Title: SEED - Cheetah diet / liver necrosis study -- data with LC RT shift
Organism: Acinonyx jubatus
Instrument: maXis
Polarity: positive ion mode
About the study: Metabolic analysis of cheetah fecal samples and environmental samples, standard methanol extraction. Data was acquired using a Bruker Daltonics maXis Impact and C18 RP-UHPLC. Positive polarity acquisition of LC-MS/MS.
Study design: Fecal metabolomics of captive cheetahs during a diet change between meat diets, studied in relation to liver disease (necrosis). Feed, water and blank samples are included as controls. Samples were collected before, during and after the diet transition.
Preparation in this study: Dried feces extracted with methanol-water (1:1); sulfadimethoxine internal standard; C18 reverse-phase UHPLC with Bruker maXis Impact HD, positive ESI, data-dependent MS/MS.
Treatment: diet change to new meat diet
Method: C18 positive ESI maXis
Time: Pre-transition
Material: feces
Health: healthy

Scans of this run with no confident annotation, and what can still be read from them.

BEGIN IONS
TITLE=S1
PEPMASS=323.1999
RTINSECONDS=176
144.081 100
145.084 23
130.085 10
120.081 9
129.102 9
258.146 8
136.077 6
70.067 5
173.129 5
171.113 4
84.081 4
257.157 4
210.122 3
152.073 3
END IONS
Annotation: Small ions: 144.081 C10H10N+, 120.081 C8H10N+.

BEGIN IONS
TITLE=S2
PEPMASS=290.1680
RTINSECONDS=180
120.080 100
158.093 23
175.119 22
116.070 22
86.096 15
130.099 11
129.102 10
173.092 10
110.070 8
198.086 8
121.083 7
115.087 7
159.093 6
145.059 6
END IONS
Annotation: Small ions: 120.080 C8H10N+, 86.096 C5H12N+. Possible markers: 120.080 (phenylalanine immonium).

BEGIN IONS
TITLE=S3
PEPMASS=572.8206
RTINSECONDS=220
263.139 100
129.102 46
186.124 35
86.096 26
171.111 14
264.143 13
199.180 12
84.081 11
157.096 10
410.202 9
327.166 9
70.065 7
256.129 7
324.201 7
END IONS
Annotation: Small ions: 129.102 C6H13N2O+, 70.065 C4H8N+.

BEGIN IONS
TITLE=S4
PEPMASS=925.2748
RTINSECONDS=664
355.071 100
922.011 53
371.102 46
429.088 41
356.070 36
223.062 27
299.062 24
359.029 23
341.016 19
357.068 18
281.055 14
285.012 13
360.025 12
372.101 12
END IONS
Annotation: Reads as siloxane background ion.
